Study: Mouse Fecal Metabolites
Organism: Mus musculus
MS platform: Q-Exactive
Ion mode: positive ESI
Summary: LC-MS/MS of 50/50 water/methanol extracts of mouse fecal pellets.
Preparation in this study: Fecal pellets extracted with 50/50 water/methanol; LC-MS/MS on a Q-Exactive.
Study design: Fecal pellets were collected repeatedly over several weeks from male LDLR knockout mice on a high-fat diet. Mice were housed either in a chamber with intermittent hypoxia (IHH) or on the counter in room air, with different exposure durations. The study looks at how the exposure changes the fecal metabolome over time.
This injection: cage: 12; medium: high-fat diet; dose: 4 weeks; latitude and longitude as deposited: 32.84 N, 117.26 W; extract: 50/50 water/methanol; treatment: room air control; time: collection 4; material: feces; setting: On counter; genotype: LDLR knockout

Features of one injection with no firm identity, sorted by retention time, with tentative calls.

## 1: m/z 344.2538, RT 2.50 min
1) 55.0547, 20
2) 70.0654, 62 = C4H8N+
3) 72.0810, 469 = C4H10N+
4) 84.0808, 27
5) 85.0285, 93 = C4H5O2+
6) 86.0965, 999 = C5H12N+
7) 87.0996, 52
8) 93.0699, 20
9) 95.0855, 26
10) 110.0714, 24
11) 119.0857, 94 = C9H11+
12) 120.0809, 56 = C8H10N+
13) 126.0222, 20
14) 129.1023, 21
15) 132.1021, 43 = C6H14NO2+
16) 137.0963, 95 = C9H13O+
17) 148.0039, 44
18) 165.0910, 23
19) 173.1288, 31
20) 185.1650, 581 = C10H21N2O+
21) 186.1686, 71
22) 199.1808, 110 = C11H23N2O+
23) 201.1107, 40
24) 213.1598, 257 = C11H21N2O2+
25) 214.1632, 32
26) 227.1754, 46 = C12H23N2O2+
27) 231.1700, 31
28) 245.1856, 74 = C12H25N2O3+ (C5H9NO lost)
Interpretation: Tentatively Val-Leu-Ile, CCC(C)C(NC(=O)C(CC(C)C)NC(=O)C(N)C(C)C)C(=O)O or a related isomer (C17H33N3O4, [M+H]+). Class: Polypeptides. Confidence 0.51.
Chance of each structure for C17H33N3O4 [M+H]+: Val-Ile-Ile, CCC(C)C(NC(=O)C(NC(=O)C(N)C(C)C)C(C)CC)C(=O)O: 6%; Val-Ile-Leu, CCC(C)C(NC(=O)C(N)C(C)C)C(=O)NC(CC(C)C)C(=O)O: 4%; Val-Leu-Ile, CCC(C)C(NC(=O)C(CC(C)C)NC(=O)C(N)C(C)C)C(=O)O: 3%; other: 87%

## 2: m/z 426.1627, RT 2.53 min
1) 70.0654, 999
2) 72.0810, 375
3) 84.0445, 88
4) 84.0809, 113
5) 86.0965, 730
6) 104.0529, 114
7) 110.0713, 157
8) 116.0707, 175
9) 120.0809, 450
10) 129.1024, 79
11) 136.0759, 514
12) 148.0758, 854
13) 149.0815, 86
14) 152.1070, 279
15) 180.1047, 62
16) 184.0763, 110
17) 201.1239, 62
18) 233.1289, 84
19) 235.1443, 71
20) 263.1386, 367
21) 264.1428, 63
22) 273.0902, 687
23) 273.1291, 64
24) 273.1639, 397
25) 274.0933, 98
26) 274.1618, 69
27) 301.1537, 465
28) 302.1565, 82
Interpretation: Fragments with one fitting formula: 120.0809 C8H10N+, 116.0707 C5H10NO2+, 86.0965 C5H12N+, 84.0809 C5H10N+, 84.0445 C4H6NO+, 72.0810 C4H10N+, 70.0654 C4H8N+. Commonly read as 120.0809 (phenylalanine immonium), 70.0654 (proline immonium), though other structures fit.

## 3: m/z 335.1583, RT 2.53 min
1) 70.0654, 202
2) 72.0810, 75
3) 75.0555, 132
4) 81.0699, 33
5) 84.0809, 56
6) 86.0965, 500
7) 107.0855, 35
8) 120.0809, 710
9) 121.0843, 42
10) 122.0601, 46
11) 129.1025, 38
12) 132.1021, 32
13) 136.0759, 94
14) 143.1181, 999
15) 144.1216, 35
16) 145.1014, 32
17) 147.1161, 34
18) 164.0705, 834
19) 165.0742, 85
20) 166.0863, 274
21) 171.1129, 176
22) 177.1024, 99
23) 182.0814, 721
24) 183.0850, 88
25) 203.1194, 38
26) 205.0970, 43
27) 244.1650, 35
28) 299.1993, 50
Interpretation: Fragments with one fitting formula: 120.0809 C8H10N+, 86.0965 C5H12N+, 84.0809 C5H10N+, 75.0555 C2H7N2O+, 72.0810 C4H10N+, 70.0654 C4H8N+. Commonly read as 120.0809 (phenylalanine immonium), 86.0965 (leucine or isoleucine immonium), 70.0654 (proline immonium), though other structures fit.

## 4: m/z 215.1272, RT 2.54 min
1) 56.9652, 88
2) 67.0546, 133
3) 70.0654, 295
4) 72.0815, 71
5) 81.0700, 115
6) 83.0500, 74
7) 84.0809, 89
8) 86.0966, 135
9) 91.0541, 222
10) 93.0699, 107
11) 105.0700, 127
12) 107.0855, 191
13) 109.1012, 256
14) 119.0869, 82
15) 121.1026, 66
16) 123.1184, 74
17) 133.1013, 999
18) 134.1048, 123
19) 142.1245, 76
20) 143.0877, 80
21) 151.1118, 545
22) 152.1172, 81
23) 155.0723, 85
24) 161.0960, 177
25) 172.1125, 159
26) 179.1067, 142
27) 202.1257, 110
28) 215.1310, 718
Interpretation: Neutral losses: 2 H2O to 179.1067, 3 H2O to 161.0960, CH2O2 + H2O to 151.1118. Fragments with one fitting formula: 109.1012 C8H13+, 107.0855 C8H11+, 93.0699 C7H9+, 86.0966 C5H12N+, 84.0809 C5H10N+, 83.0500 C5H7O+, 81.0700 C6H9+, 72.0815 C4H10N+, 70.0654 C4H8N+, 67.0546 C5H7+. Commonly read as 70.0654 (proline immonium), though other structures fit.

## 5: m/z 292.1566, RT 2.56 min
1) 55.0548, 30
2) 57.0703, 25
3) 69.0702, 87 = C5H9+
4) 70.0654, 146 = C4H8N+
5) 72.0811, 75 = C4H10N+
6) 81.0700, 77 = C6H9+
7) 83.0856, 123 = C6H11+
8) 84.0808, 36
9) 86.0965, 202 = C5H12N+
10) 93.0699, 113 = C7H9+
11) 95.0855, 68 = C7H11+
12) 97.0650, 36
13) 98.0601, 34
14) 107.0492, 27
15) 107.0857, 86 = C8H11+
16) 109.1012, 60 = C8H13+
17) 110.0715, 26
18) 111.0805, 64 = C7H11O+
19) 120.0809, 59 = C8H10N+
20) 121.1013, 86
21) 122.0270, 32
22) 123.1168, 28
23) 126.0221, 999 = C2H8NO3S+
24) 128.0178, 31
25) 132.1021, 26
26) 149.1326, 158 = C11H17+
27) 167.1430, 122 = C11H19O+
28) 292.1570, 260 = precursor
Interpretation: Tentatively the lipid FA 11:1 amide of taurine (C13H25NO4S, [M+H]+). Confidence 0.78.

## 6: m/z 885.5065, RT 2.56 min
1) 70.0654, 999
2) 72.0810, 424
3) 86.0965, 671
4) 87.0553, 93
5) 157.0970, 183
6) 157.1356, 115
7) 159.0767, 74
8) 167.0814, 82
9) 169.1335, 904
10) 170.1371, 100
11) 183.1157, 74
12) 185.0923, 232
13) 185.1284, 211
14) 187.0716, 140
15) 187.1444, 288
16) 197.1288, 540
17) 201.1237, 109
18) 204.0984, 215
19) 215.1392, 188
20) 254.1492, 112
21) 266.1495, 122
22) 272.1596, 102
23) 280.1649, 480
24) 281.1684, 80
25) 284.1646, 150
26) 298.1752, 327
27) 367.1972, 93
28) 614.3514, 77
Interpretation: Fragments with one fitting formula: 87.0553 C3H7N2O+, 86.0965 C5H12N+, 72.0810 C4H10N+, 70.0654 C4H8N+. Commonly read as 86.0965 (leucine or isoleucine immonium), 70.0654 (proline immonium), though other structures fit.

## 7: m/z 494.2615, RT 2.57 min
1) 60.0448, 23
2) 70.0654, 36
3) 72.0810, 26
4) 83.0605, 28
5) 86.0965, 149 = C5H12N+
6) 113.0710, 40 = C5H9N2O+
7) 120.0809, 999 = C8H10N+
8) 121.0843, 86
9) 131.0817, 85 = C5H11N2O2+
10) 132.1021, 58 = C6H14NO2+
11) 141.0660, 117 = C6H9N2O2+
12) 145.0609, 25
13) 153.0659, 62 = C7H9N2O2+
14) 159.0764, 104 = C6H11N2O3+
15) 177.1023, 409 = C10H13N2O+
16) 178.1058, 46
17) 198.0876, 272 = C8H12N3O3+
18) 199.0911, 30
19) 205.0973, 134 = C11H13N2O2+
20) 216.0978, 77 = C8H14N3O4+
21) 264.1338, 22
22) 274.1181, 27
23) 279.1696, 95 = C15H23N2O3+
24) 292.1285, 33
25) 317.1603, 38
26) 335.1708, 215 = C16H23N4O4+
27) 336.1754, 35
28) 363.1662, 64 = C17H23N4O5+
Interpretation: Tentative composition C23H36N5O7+. Confidence 0.69.

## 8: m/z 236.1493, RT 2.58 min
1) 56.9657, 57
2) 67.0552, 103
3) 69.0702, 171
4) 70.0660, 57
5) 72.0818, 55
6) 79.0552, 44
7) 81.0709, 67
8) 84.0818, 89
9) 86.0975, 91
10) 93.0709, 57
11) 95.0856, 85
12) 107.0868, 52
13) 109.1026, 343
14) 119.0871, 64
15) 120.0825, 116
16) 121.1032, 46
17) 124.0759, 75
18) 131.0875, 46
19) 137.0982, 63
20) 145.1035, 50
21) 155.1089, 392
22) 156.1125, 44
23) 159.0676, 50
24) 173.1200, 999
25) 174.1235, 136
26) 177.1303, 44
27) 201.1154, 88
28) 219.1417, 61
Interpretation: The ion is C10H22NO5+. A better scan would help confirm this. Much of the strong signal is not assigned to this ion.
